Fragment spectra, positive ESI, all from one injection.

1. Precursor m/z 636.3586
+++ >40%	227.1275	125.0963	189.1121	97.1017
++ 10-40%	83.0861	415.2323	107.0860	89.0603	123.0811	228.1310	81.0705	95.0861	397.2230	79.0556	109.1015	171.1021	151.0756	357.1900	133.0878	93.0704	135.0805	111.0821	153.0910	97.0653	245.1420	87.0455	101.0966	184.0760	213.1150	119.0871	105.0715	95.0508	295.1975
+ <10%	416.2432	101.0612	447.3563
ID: Assigned ions: 415.2323 C21H35O8+, 227.1275 C12H19O4+, 189.1121 C9H17O4+, 107.0860 C8H11+, 97.1017 C7H13+, 83.0861 C6H11+. Best ion formula, uncertain: C30H54NO13+. It comes off at 4.7 min.

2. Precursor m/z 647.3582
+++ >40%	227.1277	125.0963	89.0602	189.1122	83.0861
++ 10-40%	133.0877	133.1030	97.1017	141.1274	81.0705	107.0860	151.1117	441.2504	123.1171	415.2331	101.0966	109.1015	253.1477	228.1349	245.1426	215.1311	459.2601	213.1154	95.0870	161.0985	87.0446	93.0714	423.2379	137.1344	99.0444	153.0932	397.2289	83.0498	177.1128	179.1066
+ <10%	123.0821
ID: Low-mass fragments fit 123.1171 C9H15+, 109.1015 C8H13+, 107.0860 C8H11+, 101.0966 C6H13O+, 97.1017 C7H13+, 89.0602 C4H9O2+, 83.0861 C6H11+, 81.0705 C6H9+. It comes off at 4.7 min.

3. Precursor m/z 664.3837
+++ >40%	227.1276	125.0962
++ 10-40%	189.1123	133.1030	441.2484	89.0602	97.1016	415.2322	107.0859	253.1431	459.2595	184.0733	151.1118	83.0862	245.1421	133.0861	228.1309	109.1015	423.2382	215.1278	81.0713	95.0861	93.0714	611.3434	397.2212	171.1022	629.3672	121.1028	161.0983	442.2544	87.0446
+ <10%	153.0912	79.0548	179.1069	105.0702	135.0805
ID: Low-mass fragments fit 171.1022 C9H15O3+, 109.1015 C8H13+, 107.0859 C8H11+, 97.1016 C7H13+, 95.0861 C7H11+, 89.0602 C4H9O2+, 87.0446 C4H7O2+, 83.0862 C6H11+. It comes off at 4.7 min.

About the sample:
Source given for the study: environmental samples
Mass spectrometer: Q Exactive
Study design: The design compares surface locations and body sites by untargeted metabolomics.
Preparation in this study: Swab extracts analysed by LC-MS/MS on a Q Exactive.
Sample: material: car surface swab; area: back
Dataset: MS Human habitat Group 3
